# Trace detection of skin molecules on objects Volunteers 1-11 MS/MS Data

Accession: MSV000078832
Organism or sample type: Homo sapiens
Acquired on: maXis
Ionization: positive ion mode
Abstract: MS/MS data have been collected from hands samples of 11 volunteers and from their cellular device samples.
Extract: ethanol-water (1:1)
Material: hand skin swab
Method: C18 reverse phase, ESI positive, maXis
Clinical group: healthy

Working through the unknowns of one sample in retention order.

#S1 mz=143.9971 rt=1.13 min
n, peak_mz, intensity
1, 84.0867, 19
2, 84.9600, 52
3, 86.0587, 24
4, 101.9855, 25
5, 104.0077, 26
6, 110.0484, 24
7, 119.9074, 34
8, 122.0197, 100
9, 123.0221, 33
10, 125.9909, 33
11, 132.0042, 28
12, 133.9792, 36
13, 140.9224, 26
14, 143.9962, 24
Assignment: Reads as inorganic or metal-containing ion. This scan alone may not settle the call. (p = 0.51)

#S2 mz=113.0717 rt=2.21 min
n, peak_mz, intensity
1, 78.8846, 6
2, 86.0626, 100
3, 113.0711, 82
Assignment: Ion formula C5H9N2O+; adduct and structure open. This scan alone may not settle the call.

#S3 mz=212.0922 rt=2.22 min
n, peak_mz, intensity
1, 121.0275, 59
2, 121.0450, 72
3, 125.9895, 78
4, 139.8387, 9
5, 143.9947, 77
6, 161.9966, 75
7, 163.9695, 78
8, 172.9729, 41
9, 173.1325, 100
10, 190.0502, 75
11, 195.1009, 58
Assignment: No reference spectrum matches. No formula scored well. Losses from the precursor: C3H9NO2 to 121.0275.

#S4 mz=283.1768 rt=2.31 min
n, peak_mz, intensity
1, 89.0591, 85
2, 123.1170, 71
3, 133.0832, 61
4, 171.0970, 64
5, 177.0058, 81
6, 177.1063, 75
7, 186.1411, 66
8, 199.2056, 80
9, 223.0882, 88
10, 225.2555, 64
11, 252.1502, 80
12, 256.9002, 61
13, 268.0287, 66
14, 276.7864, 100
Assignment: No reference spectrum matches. No formula scored well. By mass alone: 123.1170 C9H15+, 89.0591 C4H9O2+.

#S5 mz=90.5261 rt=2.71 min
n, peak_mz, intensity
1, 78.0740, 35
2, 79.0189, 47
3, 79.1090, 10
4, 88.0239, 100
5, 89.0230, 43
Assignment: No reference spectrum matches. No formula scored well.

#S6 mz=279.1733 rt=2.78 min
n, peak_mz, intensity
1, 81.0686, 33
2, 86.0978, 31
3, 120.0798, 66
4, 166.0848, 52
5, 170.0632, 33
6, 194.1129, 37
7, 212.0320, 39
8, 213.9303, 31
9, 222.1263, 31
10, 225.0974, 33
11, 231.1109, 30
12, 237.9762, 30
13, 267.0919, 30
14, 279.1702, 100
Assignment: Ion formula probably C15H23N2O3+.

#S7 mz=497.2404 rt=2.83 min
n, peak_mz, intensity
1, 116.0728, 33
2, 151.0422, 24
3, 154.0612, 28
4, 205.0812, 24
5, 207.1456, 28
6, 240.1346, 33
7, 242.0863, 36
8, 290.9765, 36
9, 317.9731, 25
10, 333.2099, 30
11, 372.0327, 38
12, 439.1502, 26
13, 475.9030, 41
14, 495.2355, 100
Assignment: Ion formula C20H42KO11+; adduct and structure open. This ion alone may not settle the call. Some main peaks are unassigned, so the spectrum may be mixed.

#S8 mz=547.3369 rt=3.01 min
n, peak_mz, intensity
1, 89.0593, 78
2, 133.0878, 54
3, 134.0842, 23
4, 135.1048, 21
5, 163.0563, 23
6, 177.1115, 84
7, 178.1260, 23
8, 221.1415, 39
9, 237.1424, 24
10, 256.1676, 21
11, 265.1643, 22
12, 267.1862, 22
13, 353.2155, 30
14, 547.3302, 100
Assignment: Ion formula probably C24H51O13+. This scan alone may not settle the call. Some main peaks are unassigned, so the spectrum may be mixed.

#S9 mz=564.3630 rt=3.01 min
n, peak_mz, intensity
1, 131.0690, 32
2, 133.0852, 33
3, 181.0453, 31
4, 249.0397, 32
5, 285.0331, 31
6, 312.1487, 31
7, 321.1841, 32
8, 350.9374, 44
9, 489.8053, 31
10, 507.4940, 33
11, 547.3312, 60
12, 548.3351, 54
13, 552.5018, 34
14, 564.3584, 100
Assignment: Ion formula probably C24H54NO13+. This scan alone may not settle the call. Some main peaks are unassigned, so the spectrum may be mixed.

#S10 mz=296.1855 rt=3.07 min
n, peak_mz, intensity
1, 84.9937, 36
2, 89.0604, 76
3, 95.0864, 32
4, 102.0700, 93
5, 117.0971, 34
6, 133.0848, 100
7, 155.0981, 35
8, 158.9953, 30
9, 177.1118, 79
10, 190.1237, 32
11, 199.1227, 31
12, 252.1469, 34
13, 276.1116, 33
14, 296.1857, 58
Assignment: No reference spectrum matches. No formula scored well. By mass alone: 95.0864 C7H11+, 89.0604 C4H9O2+.

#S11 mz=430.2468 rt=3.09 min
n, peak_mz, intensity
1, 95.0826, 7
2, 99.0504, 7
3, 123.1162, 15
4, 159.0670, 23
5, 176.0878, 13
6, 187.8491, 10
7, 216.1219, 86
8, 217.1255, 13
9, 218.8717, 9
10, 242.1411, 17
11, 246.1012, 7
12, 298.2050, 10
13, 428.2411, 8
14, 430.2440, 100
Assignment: [M+H]+ of C21H35NO8, probably COC(=O)CCC(=O)OCCN1C(C)(C)CC(OC(=O)CCC(=O)OC)CC1(C)C. This scan alone may not settle the call. (p = 0.70).
Candidates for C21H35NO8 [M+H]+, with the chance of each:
- COC(=O)CCC(=O)OCCN1C(C)(C)CC(OC(=O)CCC(=O)OC)CC1(C)C 0.70
- other 0.30

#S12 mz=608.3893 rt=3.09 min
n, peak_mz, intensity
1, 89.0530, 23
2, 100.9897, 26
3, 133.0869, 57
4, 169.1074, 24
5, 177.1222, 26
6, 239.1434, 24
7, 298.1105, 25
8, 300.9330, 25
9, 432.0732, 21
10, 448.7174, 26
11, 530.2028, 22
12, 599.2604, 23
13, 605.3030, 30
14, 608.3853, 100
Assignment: Ion formula probably C26H58NO14+. This ion alone may not settle the call. Some main peaks are unassigned, so the spectrum may be mixed.

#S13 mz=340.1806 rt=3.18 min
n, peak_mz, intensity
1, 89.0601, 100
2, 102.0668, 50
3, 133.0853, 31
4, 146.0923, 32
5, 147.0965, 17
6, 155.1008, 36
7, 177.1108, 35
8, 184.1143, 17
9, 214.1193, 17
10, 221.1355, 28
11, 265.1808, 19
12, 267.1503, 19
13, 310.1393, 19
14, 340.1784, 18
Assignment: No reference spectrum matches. No formula scored well. By mass alone: 89.0601 C4H9O2+.

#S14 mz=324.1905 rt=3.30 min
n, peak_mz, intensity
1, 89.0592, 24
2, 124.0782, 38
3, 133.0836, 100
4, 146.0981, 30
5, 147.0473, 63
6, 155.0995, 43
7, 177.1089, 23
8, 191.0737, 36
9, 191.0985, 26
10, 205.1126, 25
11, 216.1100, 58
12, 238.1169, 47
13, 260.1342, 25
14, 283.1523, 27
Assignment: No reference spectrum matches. No formula scored well. By mass alone: 89.0592 C4H9O2+.

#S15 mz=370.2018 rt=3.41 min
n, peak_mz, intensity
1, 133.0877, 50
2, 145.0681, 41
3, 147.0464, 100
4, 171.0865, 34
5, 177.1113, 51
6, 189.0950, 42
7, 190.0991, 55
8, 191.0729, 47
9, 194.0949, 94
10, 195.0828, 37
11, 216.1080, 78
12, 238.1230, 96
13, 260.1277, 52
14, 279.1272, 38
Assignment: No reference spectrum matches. No formula scored well. By mass alone: 171.0865 C6H11N4O2+.

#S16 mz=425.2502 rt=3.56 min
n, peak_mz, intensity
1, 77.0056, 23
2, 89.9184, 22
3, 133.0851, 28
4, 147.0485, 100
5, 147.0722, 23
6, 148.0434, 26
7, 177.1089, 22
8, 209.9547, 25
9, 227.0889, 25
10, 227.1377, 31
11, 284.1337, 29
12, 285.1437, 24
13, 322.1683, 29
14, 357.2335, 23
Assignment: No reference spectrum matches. No formula scored well.

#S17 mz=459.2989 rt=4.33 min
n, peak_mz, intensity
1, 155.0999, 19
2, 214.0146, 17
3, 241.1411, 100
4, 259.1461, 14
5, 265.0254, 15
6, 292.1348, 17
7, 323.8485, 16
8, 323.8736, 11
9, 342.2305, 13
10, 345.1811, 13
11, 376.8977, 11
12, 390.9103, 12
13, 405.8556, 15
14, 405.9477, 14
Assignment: Ion formula C22H44NaO8+; adduct and structure open. This ion alone may not settle the call. Some main peaks are unassigned, so the spectrum may be mixed.

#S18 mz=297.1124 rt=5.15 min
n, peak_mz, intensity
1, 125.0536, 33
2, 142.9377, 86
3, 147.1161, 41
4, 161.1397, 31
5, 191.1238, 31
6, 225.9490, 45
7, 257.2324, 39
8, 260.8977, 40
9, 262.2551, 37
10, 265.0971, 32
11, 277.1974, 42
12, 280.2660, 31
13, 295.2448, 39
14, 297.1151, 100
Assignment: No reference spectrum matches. No formula scored well.

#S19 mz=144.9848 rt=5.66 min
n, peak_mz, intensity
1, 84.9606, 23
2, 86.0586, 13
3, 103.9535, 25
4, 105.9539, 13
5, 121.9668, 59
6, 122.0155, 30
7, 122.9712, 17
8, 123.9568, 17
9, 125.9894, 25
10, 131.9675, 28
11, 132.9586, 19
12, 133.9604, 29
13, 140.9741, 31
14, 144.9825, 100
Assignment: Ion formula probably C5H2N2NaS+. The call may need more than this one scan. Some main peaks are unassigned, so the spectrum may be mixed.

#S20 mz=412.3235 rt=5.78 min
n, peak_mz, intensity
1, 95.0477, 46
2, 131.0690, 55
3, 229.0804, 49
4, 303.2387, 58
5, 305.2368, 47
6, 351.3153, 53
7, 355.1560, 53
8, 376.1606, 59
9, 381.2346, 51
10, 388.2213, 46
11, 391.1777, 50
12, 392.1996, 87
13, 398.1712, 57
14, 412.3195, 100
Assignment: Ion formula probably C27H42NO2+. Some main peaks are unassigned, so the spectrum may be mixed.

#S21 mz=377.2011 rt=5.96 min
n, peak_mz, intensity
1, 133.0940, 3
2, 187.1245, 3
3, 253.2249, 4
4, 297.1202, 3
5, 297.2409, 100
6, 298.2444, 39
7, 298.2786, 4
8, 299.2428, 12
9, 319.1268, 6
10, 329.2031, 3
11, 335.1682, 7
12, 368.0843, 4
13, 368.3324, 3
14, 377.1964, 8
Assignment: Ion formula probably C16H34NaO6S+. This scan alone may not settle the call. (p = 0.73).
Candidates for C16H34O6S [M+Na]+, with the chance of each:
- 2-(2-dodecoxyethoxy)ethyl hydrogen sulfate, CCCCCCCCCCCCOCCOCCOS(=O)(=O)O 0.29
- other 0.71

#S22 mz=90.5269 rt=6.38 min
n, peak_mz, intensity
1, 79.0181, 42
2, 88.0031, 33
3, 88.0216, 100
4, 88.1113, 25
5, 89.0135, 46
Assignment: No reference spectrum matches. No formula scored well.

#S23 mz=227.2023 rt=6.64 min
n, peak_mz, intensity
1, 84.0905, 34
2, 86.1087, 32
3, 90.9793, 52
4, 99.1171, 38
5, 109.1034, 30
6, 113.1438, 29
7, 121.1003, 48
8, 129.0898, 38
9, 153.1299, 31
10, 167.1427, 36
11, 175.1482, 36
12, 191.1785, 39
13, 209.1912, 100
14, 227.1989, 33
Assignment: Likely formula C14H26O2 ([M+H]+, ion C14H27O2+). Some main peaks are unassigned, so the spectrum may be mixed.

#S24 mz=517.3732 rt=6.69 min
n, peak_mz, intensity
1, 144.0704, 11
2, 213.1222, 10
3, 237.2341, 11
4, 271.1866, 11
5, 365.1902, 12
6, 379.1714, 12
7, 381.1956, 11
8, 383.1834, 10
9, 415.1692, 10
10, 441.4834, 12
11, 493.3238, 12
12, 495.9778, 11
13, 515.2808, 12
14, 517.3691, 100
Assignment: Ion formula probably C26H54NaO8+. This ion alone may not settle the call. Some main peaks are unassigned, so the spectrum may be mixed.

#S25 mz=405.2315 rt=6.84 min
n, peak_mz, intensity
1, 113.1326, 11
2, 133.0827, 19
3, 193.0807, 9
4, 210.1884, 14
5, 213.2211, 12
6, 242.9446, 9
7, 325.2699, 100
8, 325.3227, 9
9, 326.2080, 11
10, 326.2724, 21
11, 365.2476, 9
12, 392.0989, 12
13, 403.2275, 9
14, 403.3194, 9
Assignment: Ion formula probably C18H38NaO6S+. (p = 0.57).
Candidates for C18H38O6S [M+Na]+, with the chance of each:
- 2-(2-tetradecoxyethoxy)ethyl hydrogen sulfate, CCCCCCCCCCCCCCOCCOCCOS(=O)(=O)O 0.20
- other 0.80

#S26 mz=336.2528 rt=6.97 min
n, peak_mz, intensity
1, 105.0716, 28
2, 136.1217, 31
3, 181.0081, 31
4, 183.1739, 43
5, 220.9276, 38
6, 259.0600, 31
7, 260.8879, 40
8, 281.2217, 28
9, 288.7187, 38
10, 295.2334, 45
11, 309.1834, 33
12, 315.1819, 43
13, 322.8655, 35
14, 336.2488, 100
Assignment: Ion formula C18H35NNaO3+; adduct and structure open. This ion alone may not settle the call. Some main peaks are unassigned, so the spectrum may be mixed.

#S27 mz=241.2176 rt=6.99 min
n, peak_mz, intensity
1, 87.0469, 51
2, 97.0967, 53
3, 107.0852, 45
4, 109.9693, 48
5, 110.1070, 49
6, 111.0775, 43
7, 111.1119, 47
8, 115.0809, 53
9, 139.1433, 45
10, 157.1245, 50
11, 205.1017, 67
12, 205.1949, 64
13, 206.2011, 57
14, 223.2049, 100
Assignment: Ion formula C15H29O2+; adduct and structure open. Some main peaks are unassigned, so the spectrum may be mixed.

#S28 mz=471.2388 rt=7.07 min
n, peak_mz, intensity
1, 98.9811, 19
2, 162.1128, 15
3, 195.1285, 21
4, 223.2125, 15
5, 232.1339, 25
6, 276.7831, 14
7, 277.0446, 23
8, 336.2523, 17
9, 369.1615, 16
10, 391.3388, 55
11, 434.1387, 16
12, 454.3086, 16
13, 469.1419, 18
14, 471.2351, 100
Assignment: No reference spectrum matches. No formula scored well. By mass alone: 162.1128 C7H16NO3+.

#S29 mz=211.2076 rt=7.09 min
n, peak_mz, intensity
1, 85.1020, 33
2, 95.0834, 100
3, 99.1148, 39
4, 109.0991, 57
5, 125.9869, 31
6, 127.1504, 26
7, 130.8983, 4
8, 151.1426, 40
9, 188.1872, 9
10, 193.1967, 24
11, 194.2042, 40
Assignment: Ion formula probably C14H27O+. Some main peaks are unassigned, so the spectrum may be mixed.
